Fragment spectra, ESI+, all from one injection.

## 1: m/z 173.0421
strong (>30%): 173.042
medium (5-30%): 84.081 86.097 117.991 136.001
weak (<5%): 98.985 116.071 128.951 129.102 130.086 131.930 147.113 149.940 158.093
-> Unknown. Eluted at 51 s.

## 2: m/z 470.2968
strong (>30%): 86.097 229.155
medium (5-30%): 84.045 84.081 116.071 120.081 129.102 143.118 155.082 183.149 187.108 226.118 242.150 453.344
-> [M+H]+ of C22H39N5O6; a weak lead is CCC(C)C(NC(=O)C1CCCN1C(=O)C(CCC(N)=O)NC(=O)C(N)CC(C)C)C(=O)O or something close to it. Eluted at 270 s.

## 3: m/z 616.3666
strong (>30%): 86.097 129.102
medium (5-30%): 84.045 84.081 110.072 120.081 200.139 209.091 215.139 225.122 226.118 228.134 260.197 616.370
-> Low-mass fragments fit 129.102 C6H13N2O+, 120.081 C8H10N+, 110.072 C5H8N3+, 86.097 C5H12N+, 84.081 C5H10N+, 84.045 C4H6NO+. Often a marker: 86.097 (leucine or isoleucine immonium), 84.081 (lysine or pipecolate immonium); isomers are possible. Eluted at 252 s.

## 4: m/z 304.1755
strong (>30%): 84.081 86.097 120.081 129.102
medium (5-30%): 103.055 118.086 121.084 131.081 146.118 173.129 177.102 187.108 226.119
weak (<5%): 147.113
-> Best ion formula, uncertain: C14H26NO6+. This scan alone may not settle the call. Eluted at 208 s.

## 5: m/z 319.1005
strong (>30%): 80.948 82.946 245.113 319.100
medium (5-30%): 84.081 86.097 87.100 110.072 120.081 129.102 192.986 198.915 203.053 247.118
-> Low-mass fragments fit 129.102 C6H13N2O+, 110.072 C5H8N3+, 86.097 C5H12N+, 84.081 C5H10N+. Often a marker: 86.097 (leucine or isoleucine immonium), 84.081 (lysine or pipecolate immonium); isomers are possible. Eluted at 40 s.

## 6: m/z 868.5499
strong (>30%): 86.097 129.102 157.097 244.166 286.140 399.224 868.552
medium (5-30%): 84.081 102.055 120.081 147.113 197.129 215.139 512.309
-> Low-mass fragments fit 157.097 C7H13N2O2+, 147.113 C6H15N2O2+, 129.102 C6H13N2O+, 120.081 C8H10N+, 102.055 C4H8NO2+, 86.097 C5H12N+, 84.081 C5H10N+. Often a marker: 86.097 (leucine or isoleucine immonium), 84.081 (lysine or pipecolate immonium); isomers are possible. Eluted at 281 s.

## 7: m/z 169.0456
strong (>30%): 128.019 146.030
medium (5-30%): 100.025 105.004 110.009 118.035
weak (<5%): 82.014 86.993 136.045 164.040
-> Likely magnesium adduct ion: MgC5H9N2O3+. Eluted at 32 s.

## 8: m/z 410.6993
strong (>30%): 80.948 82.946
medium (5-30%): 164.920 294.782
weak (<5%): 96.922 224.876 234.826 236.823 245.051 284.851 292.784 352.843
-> Likely inorganic or metal-containing ion. Eluted at 49 s.

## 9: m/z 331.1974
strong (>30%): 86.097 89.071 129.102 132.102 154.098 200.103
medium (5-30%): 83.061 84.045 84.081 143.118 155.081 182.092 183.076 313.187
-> Precursor loses H2O to 313.187. Likely formula C14H26N4O5 ([M+H]+, ion C14H27N4O5+). This scan alone may not settle the call. Eluted at 134 s.

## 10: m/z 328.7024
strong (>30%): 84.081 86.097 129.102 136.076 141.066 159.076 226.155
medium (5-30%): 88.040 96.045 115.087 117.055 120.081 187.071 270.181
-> Low-mass fragments fit 120.081 C8H10N+, 117.055 C5H9O3+, 115.087 C5H11N2O+, 96.045 C5H6NO+, 88.040 C3H6NO2+, 86.097 C5H12N+, 84.081 C5H10N+. Often a marker: 86.097 (leucine or isoleucine immonium), 84.081 (lysine or pipecolate immonium); isomers are possible. Eluted at 225 s.

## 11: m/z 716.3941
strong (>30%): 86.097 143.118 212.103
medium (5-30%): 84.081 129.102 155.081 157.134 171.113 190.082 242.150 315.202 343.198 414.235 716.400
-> Low-mass fragments fit 171.113 C8H15N2O2+, 157.134 C8H17N2O+, 155.081 C7H11N2O2+, 143.118 C7H15N2O+, 129.102 C6H13N2O+, 86.097 C5H12N+, 84.081 C5H10N+. Often a marker: 86.097 (leucine or isoleucine immonium), 84.081 (lysine or pipecolate immonium); isomers are possible. Candidate ion formulas, none certain: C29H58N5O15+ (100% of fragment height). Eluted at 215 s.

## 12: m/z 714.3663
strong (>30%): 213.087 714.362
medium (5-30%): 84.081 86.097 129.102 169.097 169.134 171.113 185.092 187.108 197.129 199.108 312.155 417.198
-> Low-mass fragments fit 171.113 C8H15N2O2+, 169.134 C9H17N2O+, 169.097 C8H13N2O2+, 129.102 C6H13N2O+, 86.097 C5H12N+, 84.081 C5H10N+. Often a marker: 86.097 (leucine or isoleucine immonium), 84.081 (lysine or pipecolate immonium); isomers are possible. Eluted at 194 s.

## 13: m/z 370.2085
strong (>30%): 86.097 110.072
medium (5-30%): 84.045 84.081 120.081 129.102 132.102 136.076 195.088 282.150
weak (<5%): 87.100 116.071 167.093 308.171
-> Low-mass fragments fit 136.076 C8H10NO+, 132.102 C6H14NO2+, 129.102 C6H13N2O+, 120.081 C8H10N+, 110.072 C5H8N3+, 86.097 C5H12N+, 84.081 C5H10N+, 84.045 C4H6NO+. Often a marker: 110.072 (histidine immonium), 86.097 (leucine or isoleucine immonium), 84.081 (lysine or pipecolate immonium); isomers are possible. Candidate ion formulas, none certain: C16H28N5O5+ (89% of fragment height). Eluted at 194 s.

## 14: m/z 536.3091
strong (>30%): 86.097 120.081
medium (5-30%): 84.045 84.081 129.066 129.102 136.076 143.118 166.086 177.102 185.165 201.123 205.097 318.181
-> Low-mass fragments fit 143.118 C7H15N2O+, 136.076 C8H10NO+, 129.102 C6H13N2O+, 129.066 C5H9N2O2+, 120.081 C8H10N+, 86.097 C5H12N+, 84.081 C5H10N+, 84.045 C4H6NO+. Often a marker: 120.081 (phenylalanine immonium), 86.097 (leucine or isoleucine immonium); isomers are possible. Eluted at 274 s.

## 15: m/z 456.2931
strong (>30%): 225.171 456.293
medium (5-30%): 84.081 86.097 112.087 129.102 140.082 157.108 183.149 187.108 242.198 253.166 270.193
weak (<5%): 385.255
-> Best ion formula, uncertain: C20H38N7O5+. Class: Polypeptides. Eluted at 124 s.

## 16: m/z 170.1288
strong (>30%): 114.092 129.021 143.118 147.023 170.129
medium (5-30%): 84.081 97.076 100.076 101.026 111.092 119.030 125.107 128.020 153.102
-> Precursor loses NH3 to 153.102, HCN to 143.118, CH3NO to 125.107. Likely formula C8H15N3O ([M+H]+, ion C8H16N3O+). Eluted at 30 s.

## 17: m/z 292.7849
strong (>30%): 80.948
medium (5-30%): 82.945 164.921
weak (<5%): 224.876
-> Likely inorganic or metal-containing ion. Eluted at 45 s.

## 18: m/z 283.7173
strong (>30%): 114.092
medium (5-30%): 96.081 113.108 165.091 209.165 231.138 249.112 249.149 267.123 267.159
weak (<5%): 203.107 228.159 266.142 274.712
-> No annotation. Eluted at 292 s.

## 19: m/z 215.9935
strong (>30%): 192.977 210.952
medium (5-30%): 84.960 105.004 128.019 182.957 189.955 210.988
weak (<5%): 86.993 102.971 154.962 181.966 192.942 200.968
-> Likely inorganic or metal-containing ion. Eluted at 34 s.

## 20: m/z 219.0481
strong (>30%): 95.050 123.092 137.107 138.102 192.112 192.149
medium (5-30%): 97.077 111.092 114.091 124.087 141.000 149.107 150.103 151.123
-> Precursor loses C6H6 to 141.000. Eluted at 29 s.

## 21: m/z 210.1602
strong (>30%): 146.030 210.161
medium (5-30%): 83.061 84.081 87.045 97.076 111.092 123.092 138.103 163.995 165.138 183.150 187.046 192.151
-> Precursor loses H2O to 192.151, HCN to 183.150, CH3NO to 165.138. Low-mass fragments fit 165.138 C10H17N2+, 138.103 C7H12N3+, 123.092 C7H11N2+, 111.092 C6H11N2+, 97.076 C5H9N2+, 84.081 C5H10N+, 83.061 C4H7N2+. Often a marker: 84.081 (lysine or pipecolate immonium); isomers are possible. Eluted at 31 s.

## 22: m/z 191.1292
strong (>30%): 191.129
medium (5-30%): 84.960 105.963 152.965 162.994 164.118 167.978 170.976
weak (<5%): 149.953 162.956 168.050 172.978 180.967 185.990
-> Precursor loses HCN to 164.118. Best ion formula, uncertain: C10H15N4+. The call may need more than this one scan. Eluted at 31 s.

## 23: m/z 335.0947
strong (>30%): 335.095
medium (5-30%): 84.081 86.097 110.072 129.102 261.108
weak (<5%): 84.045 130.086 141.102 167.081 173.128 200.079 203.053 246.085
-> Precursor loses C5H8O4 to 203.053. Low-mass fragments fit 167.081 C8H11N2O2+, 141.102 C7H13N2O+, 130.086 C6H12NO2+, 129.102 C6H13N2O+, 110.072 C5H8N3+, 86.097 C5H12N+, 84.081 C5H10N+, 84.045 C4H6NO+. Often a marker: 110.072 (histidine immonium), 86.097 (leucine or isoleucine immonium), 84.081 (lysine or pipecolate immonium); isomers are possible. Eluted at 37 s.

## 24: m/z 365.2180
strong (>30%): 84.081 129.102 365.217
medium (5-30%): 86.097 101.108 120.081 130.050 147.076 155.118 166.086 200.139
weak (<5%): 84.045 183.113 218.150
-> [M+H]+ of C18H28N4O4; a weak lead is Lys-Ala-Phe, CC(NC(=O)C(N)CCCCN)C(=O)NC(Cc1ccccc1)C(=O)O or something close to it. Eluted at 87 s.
Structure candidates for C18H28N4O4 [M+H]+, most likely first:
- 0.64 Lys-Ala-Phe, CC(NC(=O)C(N)CCCCN)C(=O)NC(Cc1ccccc1)C(=O)O
- 0.36 not listed

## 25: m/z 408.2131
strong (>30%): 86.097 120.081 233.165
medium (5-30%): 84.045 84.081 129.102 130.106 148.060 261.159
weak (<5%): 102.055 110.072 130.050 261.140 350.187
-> Likely formula C20H29N3O6 ([M+H]+, ion C20H30N3O6+). Class: Polypeptides. Eluted at 211 s.
Structure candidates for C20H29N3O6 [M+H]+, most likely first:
- 0.28 Leu-Phe-Glu, CC(C)CC(N)C(=O)NC(Cc1ccccc1)C(=O)NC(CCC(=O)O)C(=O)O
- 0.17 Ile-Phe-Glu, CCC(C)C(N)C(=O)NC(Cc1ccccc1)C(=O)NC(CCC(=O)O)C(=O)O
- 0.55 not listed

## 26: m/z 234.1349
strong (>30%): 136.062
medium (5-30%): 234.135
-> Likely formula C11H15N5O ([M+H]+, ion C11H16N5O+). Class: Imidazopyrimidines. Eluted at 151 s.

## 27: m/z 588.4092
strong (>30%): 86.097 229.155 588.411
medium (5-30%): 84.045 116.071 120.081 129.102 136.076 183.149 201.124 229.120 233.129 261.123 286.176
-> Likely formula C30H55N5O5 ([M+Na]+, ion C30H55N5NaO5+). Another ion of the same compound would help confirm this. Eluted at 295 s.

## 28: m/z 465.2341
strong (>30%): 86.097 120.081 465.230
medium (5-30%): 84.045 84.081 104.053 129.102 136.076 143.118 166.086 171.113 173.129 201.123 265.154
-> Low-mass fragments fit 173.129 C8H17N2O2+, 143.118 C7H15N2O+, 136.076 C8H10NO+, 129.102 C6H13N2O+, 120.081 C8H10N+, 86.097 C5H12N+, 84.081 C5H10N+, 84.045 C4H6NO+. Often a marker: 120.081 (phenylalanine immonium), 86.097 (leucine or isoleucine immonium), 84.081 (lysine or pipecolate immonium); isomers are possible. Candidate ion formulas, none certain: C22H33N4O7+ (95% of fragment height). Eluted at 271 s.

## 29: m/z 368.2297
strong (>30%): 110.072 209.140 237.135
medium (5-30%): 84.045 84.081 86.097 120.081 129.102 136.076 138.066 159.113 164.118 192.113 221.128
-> Likely formula C17H29N5O4 ([M+H]+, ion C17H30N5O4+). Eluted at 131 s.
Structure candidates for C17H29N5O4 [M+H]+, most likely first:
- 0.17 CCC(C)C(NC(=O)C(NC(=O)C(N)Cc1cnc[nH]1)C(C)C)C(=O)O
- 0.06 CC(C)CC(NC(=O)C(NC(=O)C(N)Cc1cnc[nH]1)C(C)C)C(=O)O
- 0.77 not listed

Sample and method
Source given for the study: environmental samples
Instrument: Q Exactive
Preparation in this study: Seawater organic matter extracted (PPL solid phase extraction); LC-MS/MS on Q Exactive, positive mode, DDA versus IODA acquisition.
Material: seawater dissolved organic matter
Method: IODA acquisition, positive mode
Dataset: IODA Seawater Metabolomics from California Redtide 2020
